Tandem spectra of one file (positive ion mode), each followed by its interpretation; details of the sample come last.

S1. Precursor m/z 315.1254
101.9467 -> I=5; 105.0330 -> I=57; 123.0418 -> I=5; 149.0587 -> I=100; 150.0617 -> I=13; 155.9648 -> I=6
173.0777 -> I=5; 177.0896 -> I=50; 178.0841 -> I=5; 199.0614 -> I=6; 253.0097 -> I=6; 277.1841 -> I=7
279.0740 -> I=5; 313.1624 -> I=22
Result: [M+H]+ of C18H18O5, probably Diethylene glycol dibenzoate, O=C(OCCOCCOC(=O)c1ccccc1)c1ccccc1. Estimated probability 0.72. Elutes at 1.4 min.
Structure candidates for C18H18O5 [M+H]+, most likely first: 72% Diethylene glycol dibenzoate, O=C(OCCOCCOC(=O)c1ccccc1)c1ccccc1; 28% other
Fragment ions: 105.0330 C7H5O+ benzoyl; 123.0418 C7H7O2+; 149.0587 C9H9O2+; 177.0896 C11H13O2+

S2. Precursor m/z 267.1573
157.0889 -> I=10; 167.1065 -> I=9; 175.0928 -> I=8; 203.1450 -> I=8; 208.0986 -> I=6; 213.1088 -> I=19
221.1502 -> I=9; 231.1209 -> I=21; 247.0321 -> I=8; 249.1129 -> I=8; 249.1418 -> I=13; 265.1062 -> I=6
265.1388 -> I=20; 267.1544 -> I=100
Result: Tentative composition C15H23O4+. A better scan would help confirm this. Elutes at 2.6 min.

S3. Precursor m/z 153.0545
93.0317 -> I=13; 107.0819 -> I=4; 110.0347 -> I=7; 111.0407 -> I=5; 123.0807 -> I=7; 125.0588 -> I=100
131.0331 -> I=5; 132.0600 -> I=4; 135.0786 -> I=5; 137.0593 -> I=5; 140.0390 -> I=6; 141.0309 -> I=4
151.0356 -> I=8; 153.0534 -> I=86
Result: C8H9O3+; most likely C8H8O3 as [M+H]+. No structure assigned. Estimated probability 0.87. Elutes at 2.4 min.
Structure candidates for C8H8O3 [M+H]+, most likely first: 10% Vanillin, COc1cc(C=O)ccc1O; 8% 3-methoxy-6-oxocyclohexa-2,4-diene-1-carbaldehyde, COC1=CC(C=O)C(=O)C=C1; 7% 2-oxo-8-oxabicyclo[3.2.1]oct-3-ene-6-carbaldehyde, O=CC1CC2OC1C=CC2=O; 4% 6-ethenyl-4-methoxypyran-2-one, C=Cc1cc(OC)cc(=O)o1; 71% other
Fragment ions: 93.0317 C6H5O+; 125.0588 C7H9O2+; 153.0534 C8H9O3+ (precursor)

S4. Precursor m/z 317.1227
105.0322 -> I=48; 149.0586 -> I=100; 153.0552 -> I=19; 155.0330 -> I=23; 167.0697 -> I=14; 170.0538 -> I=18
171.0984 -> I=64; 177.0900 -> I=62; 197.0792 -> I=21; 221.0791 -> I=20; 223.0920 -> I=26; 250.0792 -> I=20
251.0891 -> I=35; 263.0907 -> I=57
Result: C14H21O8+; most likely C14H20O8 as [M+H]+. No structure assigned. A better scan would help confirm this. Estimated probability 0.88. Elutes at 2.2 min.
Fragment ions: 105.0322 C7H5O+; 149.0586 C9H9O2+; 153.0552 C8H9O3+; 155.0330 C7H7O4+; 167.0697 C9H11O3+; 177.0900 C11H13O2+; 197.0792 C10H13O4+; 221.0791 C12H13O4+; 251.0891 C13H15O5+; 263.0907 C14H15O5+

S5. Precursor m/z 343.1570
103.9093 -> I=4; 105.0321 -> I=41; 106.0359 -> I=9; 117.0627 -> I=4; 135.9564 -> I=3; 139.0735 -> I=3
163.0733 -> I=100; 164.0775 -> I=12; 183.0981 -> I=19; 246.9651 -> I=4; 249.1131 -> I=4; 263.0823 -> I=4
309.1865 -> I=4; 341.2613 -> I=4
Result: [M+H]+ of C20H22O5; best candidate, uncertain: Di(propylene glycol) dibenzoate, CC(COCC(C)OC(=O)c1ccccc1)OC(=O)c1ccccc1. Likely class: Benzene and substituted derivatives. Estimated probability 0.56. Elutes at 1.5 min.
Structure candidates for C20H22O5 [M+H]+, most likely first: 56% Di(propylene glycol) dibenzoate, CC(COCC(C)OC(=O)c1ccccc1)OC(=O)c1ccccc1; 20% 2-(2-benzoyloxypropoxy)propyl benzoate, CC(COC(=O)c1ccccc1)OCC(C)OC(=O)c1ccccc1; 6% 3-(3-benzoyloxypropoxy)propyl benzoate, O=C(OCCCOCCCOC(=O)c1ccccc1)c1ccccc1; 6% 2-(1-benzoyloxypropan-2-yloxy)propyl benzoate, CC(COC(=O)c1ccccc1)OC(C)COC(=O)c1ccccc1; 12% other
Fragment ions: 105.0321 C7H5O+; 163.0733 C10H11O2+

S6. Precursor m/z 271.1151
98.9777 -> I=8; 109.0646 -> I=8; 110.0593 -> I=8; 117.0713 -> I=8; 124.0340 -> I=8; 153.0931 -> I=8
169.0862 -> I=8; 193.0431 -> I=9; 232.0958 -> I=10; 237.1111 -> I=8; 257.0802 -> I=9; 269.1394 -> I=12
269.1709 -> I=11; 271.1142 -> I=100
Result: The ion is C11H20NaO6+. Another ion of the same compound would help confirm this. Elutes at 2.6 min.

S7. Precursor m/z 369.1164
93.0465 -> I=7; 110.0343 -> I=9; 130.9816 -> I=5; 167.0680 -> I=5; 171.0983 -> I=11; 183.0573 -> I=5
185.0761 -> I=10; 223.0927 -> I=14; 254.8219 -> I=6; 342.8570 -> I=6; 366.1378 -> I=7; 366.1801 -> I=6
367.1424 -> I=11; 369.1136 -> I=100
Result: Tentative composition C15H22NaO9+. Another ion of the same compound would help confirm this. Elutes at 2.2 min.

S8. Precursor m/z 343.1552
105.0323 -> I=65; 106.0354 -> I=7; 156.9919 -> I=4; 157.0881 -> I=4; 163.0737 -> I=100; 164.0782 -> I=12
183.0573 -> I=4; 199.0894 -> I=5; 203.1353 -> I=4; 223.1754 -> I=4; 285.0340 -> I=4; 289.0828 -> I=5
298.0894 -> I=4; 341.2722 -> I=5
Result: [M+H]+ of C20H22O5; a weak lead is Di(propylene glycol) dibenzoate, CC(COCC(C)OC(=O)c1ccccc1)OC(=O)c1ccccc1 or something close to it. A better scan would help confirm this. Estimated probability 0.66. Elutes at 1.0 min.
Structure candidates for C20H22O5 [M+H]+, most likely first: 47% Di(propylene glycol) dibenzoate, CC(COCC(C)OC(=O)c1ccccc1)OC(=O)c1ccccc1; 16% 2-(2-benzoyloxypropoxy)propyl benzoate, CC(COC(=O)c1ccccc1)OCC(C)OC(=O)c1ccccc1; 5% 3-(3-benzoyloxypropoxy)propyl benzoate, O=C(OCCCOCCCOC(=O)c1ccccc1)c1ccccc1; 5% 2-(1-benzoyloxypropan-2-yloxy)propyl benzoate, CC(COC(=O)c1ccccc1)OC(C)COC(=O)c1ccccc1; 27% other
Fragment ions: 105.0323 C7H5O+; 163.0737 C10H11O2+

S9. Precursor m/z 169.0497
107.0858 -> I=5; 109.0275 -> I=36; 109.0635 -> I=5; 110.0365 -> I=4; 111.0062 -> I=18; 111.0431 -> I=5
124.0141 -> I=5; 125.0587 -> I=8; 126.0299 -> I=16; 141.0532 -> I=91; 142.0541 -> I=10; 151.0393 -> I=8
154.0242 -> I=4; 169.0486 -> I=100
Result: [M+H]+ of C8H8O4; best candidate, uncertain: 2,6-Dimethoxyquinone, COC1=CC(=O)C=C(OC)C1=O. Estimated probability 0.69. Elutes at 2.0 min.
Structure candidates for C8H8O4 [M+H]+, most likely first: 69% 2,6-Dimethoxyquinone, COC1=CC(=O)C=C(OC)C1=O; 8% 2,5-Dimethoxy-1,4-benzoquinone, COC1=CC(=O)C(OC)=CC1=O; 3% 3,5-dimethoxycyclohexa-3,5-diene-1,2-dione, COC1=CC(=O)C(=O)C(OC)=C1; 3% 4,5-dimethoxycyclohexa-3,5-diene-1,2-dione, COC1=CC(=O)C(=O)C=C1OC; 17% other
Fragment ions: 109.0275 C6H5O2+; 111.0062 C5H3O3+; 111.0431 C6H7O2+; 125.0587 C7H9O2+; 141.0532 C7H9O3+; 151.0393 C8H7O3+; 169.0486 C8H9O4+ (precursor)

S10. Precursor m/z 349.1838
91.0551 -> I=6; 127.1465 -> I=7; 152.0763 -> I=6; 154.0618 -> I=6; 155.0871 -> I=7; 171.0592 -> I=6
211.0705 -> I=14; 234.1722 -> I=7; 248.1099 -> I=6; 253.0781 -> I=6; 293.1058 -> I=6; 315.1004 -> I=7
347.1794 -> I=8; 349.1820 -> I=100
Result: Tentative composition C14H30NaO8+. Another ion of the same compound would help confirm this. Elutes at 2.3 min.

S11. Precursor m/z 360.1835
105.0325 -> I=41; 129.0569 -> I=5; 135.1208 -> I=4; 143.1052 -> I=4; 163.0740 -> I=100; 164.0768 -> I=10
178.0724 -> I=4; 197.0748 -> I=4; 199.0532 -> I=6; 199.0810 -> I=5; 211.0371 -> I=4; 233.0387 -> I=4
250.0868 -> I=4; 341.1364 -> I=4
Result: [M+NH4]+ of C20H22O5; probably Di(propylene glycol) dibenzoate, CC(COCC(C)OC(=O)c1ccccc1)OC(=O)c1ccccc1 or a near isomer. Estimated probability 0.79. Elutes at 1.7 min.
Structure candidates for C20H22O5 [M+NH4]+, most likely first: 30% Di(propylene glycol) dibenzoate, CC(COCC(C)OC(=O)c1ccccc1)OC(=O)c1ccccc1; 14% 2-(2-benzoyloxypropoxy)propyl benzoate, CC(COC(=O)c1ccccc1)OCC(C)OC(=O)c1ccccc1; 6% 2-(1-benzoyloxypropan-2-yloxy)propyl benzoate, CC(COC(=O)c1ccccc1)OC(C)COC(=O)c1ccccc1; 4% 3-(3-benzoyloxypropoxy)propyl benzoate, O=C(OCCCOCCCOC(=O)c1ccccc1)c1ccccc1; 46% other
Fragment ions: 105.0325 C7H5O+; 163.0740 C10H11O2+

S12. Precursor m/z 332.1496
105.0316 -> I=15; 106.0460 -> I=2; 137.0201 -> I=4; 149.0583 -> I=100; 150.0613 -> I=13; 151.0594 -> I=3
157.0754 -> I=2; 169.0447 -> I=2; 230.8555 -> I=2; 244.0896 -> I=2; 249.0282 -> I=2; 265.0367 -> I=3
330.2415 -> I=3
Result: [M+NH4]+ of C18H18O5; best candidate, uncertain: Diethylene glycol dibenzoate, O=C(OCCOCCOC(=O)c1ccccc1)c1ccccc1. Likely class: Benzene and substituted derivatives. Estimated probability 0.52. Elutes at 0.9 min.
Structure candidates for C18H18O5 [M+NH4]+, most likely first: 52% Diethylene glycol dibenzoate, O=C(OCCOCCOC(=O)c1ccccc1)c1ccccc1; 48% other
Fragment ions: 105.0316 C7H5O+; 149.0583 C9H9O2+

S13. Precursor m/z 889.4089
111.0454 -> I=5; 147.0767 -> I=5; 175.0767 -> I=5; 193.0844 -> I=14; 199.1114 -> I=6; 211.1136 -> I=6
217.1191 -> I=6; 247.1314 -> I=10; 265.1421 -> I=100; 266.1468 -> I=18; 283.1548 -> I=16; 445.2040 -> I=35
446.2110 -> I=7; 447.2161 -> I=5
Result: Tentative composition C42H65O20+. Estimated probability 0.68. Elutes at 2.5 min.
Fragment ions: 193.0844 C11H13O3+; 199.1114 C14H15O+; 217.1191 C14H17O2+; 247.1314 C15H19O3+; 265.1421 C15H21O4+; 283.1548 C15H23O5+; 445.2040 C21H33O10+

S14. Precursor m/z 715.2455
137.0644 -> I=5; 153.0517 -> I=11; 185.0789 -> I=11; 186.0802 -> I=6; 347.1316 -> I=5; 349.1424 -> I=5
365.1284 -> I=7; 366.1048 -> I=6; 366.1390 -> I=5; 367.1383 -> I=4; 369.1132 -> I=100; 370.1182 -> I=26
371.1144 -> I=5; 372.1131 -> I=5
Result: Tentative composition C32H43O18+. Estimated probability 0.55. Elutes at 2.2 min.
Fragment ions: 185.0789 C9H13O4+; 347.1316 C15H23O9+; 349.1424 C22H21O4+; 367.1383 C18H23O8+

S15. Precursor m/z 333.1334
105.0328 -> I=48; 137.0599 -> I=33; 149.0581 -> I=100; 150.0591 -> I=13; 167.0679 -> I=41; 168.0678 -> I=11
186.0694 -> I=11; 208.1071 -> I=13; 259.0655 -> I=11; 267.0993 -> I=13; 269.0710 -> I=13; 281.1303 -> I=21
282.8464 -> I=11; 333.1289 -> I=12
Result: Tentative composition C18H21O6+. A better scan would help confirm this. Estimated probability 0.88. Elutes at 2.2 min.
Fragment ions: 105.0328 C7H5O+; 137.0599 C8H9O2+; 149.0581 C9H9O2+; 167.0679 C9H11O3+; 267.0993 C17H15O3+; 333.1289 C18H21O6+ (precursor)

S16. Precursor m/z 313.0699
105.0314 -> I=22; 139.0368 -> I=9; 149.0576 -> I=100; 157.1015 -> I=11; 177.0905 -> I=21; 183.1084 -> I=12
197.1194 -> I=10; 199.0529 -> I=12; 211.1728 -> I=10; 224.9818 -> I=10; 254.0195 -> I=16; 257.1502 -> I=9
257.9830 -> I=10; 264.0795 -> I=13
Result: Tentative composition C15H14NaO6+. Another ion of the same compound would help confirm this. Estimated probability 0.83. Elutes at 2.0 min.
Fragment ions: 157.1015 C12H13+; 177.0905 C11H13O2+

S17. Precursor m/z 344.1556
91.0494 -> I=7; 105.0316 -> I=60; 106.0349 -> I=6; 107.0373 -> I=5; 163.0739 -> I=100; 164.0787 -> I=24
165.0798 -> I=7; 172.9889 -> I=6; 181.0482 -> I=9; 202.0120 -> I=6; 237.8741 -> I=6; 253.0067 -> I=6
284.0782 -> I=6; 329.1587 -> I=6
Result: [M+H]+ of C20H22O5; a weak lead is Di(propylene glycol) dibenzoate, CC(COCC(C)OC(=O)c1ccccc1)OC(=O)c1ccccc1 or something close to it. What was isolated is the M+1 isotope of that ion. Estimated probability 0.55. Elutes at 1.6 min.

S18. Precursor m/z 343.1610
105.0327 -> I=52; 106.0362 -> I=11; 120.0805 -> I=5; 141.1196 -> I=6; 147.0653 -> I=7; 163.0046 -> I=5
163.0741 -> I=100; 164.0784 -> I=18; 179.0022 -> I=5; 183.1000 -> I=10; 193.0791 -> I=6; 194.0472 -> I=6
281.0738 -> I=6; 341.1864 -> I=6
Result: Tentative composition C19H23N2O4+. A better scan would help confirm this. Estimated probability 0.51. Elutes at 1.7 min.
Fragment ions: 105.0327 C7H5O+; 120.0805 C8H10N+; 147.0653 C6H11O4+; 163.0741 C10H11O2+; 183.1000 C10H15O3+

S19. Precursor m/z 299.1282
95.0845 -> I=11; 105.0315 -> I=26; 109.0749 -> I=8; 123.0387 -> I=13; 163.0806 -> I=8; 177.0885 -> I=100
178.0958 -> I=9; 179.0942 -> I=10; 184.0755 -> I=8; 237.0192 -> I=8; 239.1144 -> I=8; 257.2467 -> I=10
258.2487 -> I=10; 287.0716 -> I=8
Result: C18H19O4+; most likely C18H18O4 as [M+H]+. No structure assigned. A better scan would help confirm this. Estimated probability 0.89. Elutes at 0.9 min.
Structure candidates for C18H18O4 [M+H]+, most likely first: 14% 4-benzoyloxybutyl benzoate, O=C(OCCCCOC(=O)c1ccccc1)c1ccccc1; 7% 3-benzoyloxybutyl benzoate, CC(CCOC(=O)c1ccccc1)OC(=O)c1ccccc1; 4% 3-benzoyloxybutan-2-yl benzoate, CC(OC(=O)c1ccccc1)C(C)OC(=O)c1ccccc1; 4% 2-benzoyloxybutyl benzoate, CCC(COC(=O)c1ccccc1)OC(=O)c1ccccc1; 71% other
Fragment ions: 95.0845 C7H11+; 105.0315 C7H5O+; 177.0885 C11H13O2+

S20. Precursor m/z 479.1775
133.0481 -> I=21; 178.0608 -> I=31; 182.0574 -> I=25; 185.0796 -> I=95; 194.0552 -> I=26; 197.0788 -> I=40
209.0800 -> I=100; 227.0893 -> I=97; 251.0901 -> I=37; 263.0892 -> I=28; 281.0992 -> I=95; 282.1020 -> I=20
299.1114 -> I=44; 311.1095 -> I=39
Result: [M+H]+ of C20H30O13; probably Kelampayoside A, COc1cc(OC2OC(COC3OCC(O)(CO)C3O)C(O)C(O)C2O)cc(OC)c1OC or a near isomer. Estimated probability 0.88. Elutes at 2.3 min.
Structure candidates for C20H30O13 [M+H]+, most likely first: 24% Kelampayoside A, COc1cc(OC2OC(COC3OCC(O)(CO)C3O)C(O)C(O)C2O)cc(OC)c1OC; 3% COc1cc(OC2OC(COC3OCC(O)C(O)C3O)C(O)C(O)C2O)cc(OC)c1OC; 73% other
Fragment ions: 133.0481 C5H9O4+; 185.0796 C9H13O4+; 197.0788 C10H13O4+; 209.0800 C11H13O4+; 227.0893 C11H15O5+; 251.0901 C13H15O5+; 263.0892 C14H15O5+; 281.0992 C14H17O6+; 299.1114 C14H19O7+; 311.1095 C15H19O7+

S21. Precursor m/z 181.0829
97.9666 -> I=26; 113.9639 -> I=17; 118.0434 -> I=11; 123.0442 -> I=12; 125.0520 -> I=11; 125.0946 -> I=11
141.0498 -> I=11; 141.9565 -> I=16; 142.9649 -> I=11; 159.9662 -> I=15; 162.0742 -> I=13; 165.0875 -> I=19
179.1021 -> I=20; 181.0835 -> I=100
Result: Tentative composition C8H14NaO3+. Another ion of the same compound would help confirm this. Elutes at 1.5 min.

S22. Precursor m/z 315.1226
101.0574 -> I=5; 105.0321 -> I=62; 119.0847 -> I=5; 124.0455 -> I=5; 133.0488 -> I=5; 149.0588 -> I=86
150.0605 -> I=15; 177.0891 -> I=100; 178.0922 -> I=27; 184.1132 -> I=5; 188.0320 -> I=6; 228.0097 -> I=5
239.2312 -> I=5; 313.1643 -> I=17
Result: [M+H]+ of C18H18O5, probably Diethylene glycol dibenzoate, O=C(OCCOCCOC(=O)c1ccccc1)c1ccccc1. Estimated probability 0.79. Elutes at 0.8 min.
Structure candidates for C18H18O5 [M+H]+, most likely first: 79% Diethylene glycol dibenzoate, O=C(OCCOCCOC(=O)c1ccccc1)c1ccccc1; 21% other
Fragment ions: 101.0574 C5H9O2+; 105.0321 C7H5O+ benzoyl; 119.0847 C9H11+; 133.0488 C5H9O4+; 149.0588 C9H9O2+; 177.0891 C11H13O2+

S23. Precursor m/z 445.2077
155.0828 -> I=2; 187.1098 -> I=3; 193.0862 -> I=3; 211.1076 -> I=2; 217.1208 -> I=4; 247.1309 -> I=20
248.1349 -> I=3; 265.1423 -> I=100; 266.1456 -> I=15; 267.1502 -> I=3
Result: [M+H]+ of C21H32O10; probably dihydrophaseic acid 4-O-glucoside, CC(C=CC1(O)C2(C)COC1(C)CC(OC1OC(CO)C(O)C(O)C1O)C2)=CC(=O)O or a near isomer. Estimated probability 0.70. Elutes at 2.5 min.
Structure candidates for C21H32O10 [M+H]+, most likely first: 70% dihydrophaseic acid 4-O-glucoside, CC(C=CC1(O)C2(C)COC1(C)CC(OC1OC(CO)C(O)C(O)C1O)C2)=CC(=O)O; 9% CC1C2(OC3OC(CO)C(O)C(O)C3O)CC34CC(=O)OC3(CC(O)C4C)C1(C)CO2; 21% other
Fragment ions: 247.1309 C15H19O3+; 265.1423 C15H21O4+

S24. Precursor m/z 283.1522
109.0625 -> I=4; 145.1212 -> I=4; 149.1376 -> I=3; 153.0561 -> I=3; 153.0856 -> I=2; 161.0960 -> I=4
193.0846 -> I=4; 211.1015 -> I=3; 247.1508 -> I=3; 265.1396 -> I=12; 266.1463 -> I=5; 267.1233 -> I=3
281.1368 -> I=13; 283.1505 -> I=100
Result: Tentative composition C15H23O5+. A better scan would help confirm this. Elutes at 2.5 min.

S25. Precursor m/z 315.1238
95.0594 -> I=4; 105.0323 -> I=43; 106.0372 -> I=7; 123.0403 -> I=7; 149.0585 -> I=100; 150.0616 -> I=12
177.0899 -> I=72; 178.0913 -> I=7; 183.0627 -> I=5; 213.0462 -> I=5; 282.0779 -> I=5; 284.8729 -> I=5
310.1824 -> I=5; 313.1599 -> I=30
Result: [M+H]+ of C18H18O5; best candidate, uncertain: Diethylene glycol dibenzoate, O=C(OCCOCCOC(=O)c1ccccc1)c1ccccc1. Estimated probability 0.60. Elutes at 1.8 min.
Structure candidates for C18H18O5 [M+H]+, most likely first: 60% Diethylene glycol dibenzoate, O=C(OCCOCCOC(=O)c1ccccc1)c1ccccc1; 40% other
Fragment ions: 105.0323 C7H5O+; 149.0585 C9H9O2+; 177.0899 C11H13O2+; 183.0627 C9H11O4+

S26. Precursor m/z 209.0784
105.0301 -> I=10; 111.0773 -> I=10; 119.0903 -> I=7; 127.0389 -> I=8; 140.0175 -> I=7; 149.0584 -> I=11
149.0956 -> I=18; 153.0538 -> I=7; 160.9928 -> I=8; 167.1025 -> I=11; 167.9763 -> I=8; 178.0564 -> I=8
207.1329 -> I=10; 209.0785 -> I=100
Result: Tentative composition C11H13O4+. A better scan would help confirm this. Elutes at 2.4 min.

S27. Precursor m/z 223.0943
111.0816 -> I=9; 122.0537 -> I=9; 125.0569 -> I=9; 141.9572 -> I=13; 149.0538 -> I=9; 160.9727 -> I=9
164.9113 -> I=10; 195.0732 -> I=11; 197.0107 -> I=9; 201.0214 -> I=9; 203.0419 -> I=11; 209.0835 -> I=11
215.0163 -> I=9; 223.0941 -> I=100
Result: Tentative composition C10H16NaO4+. Another ion of the same compound would help confirm this. Elutes at 1.9 min.

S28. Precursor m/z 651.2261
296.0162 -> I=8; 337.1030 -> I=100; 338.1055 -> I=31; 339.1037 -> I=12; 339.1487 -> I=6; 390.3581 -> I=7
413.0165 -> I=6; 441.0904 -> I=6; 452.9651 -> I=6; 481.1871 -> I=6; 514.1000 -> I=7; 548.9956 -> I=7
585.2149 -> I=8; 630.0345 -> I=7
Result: Tentative composition C36H36NaO10+. A better scan would help confirm this. Estimated probability 0.88. Elutes at 1.1 min.
Fragment ions: 481.1871 C27H29O8+

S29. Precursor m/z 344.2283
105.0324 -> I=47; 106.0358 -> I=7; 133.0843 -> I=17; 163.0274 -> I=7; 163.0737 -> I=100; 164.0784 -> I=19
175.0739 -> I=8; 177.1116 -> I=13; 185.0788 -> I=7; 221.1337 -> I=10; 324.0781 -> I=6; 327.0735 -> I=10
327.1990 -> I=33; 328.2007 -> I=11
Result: [M+NH4]+ of C14H30O8, probably heptaethylene glycol, OCCOCCOCCOCCOCCOCCOCCO. A better scan would help confirm this. Estimated probability 0.83. Elutes at 2.3 min.
Structure candidates for C14H30O8 [M+NH4]+, most likely first: 83% heptaethylene glycol, OCCOCCOCCOCCOCCOCCOCCO; 17% other
Fragment ions: 105.0324 C7H5O+; 133.0843 C6H13O3+; 163.0737 C10H11O2+; 175.0739 C11H11O2+; 177.1116 C8H17O4+; 185.0788 C9H13O4+; 327.1990 C14H31O8+

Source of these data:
Source: Homo sapiens
Instrument: maXis
Study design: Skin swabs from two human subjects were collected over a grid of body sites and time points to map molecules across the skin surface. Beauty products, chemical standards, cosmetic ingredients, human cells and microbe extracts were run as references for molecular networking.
Material: skin swab
Title: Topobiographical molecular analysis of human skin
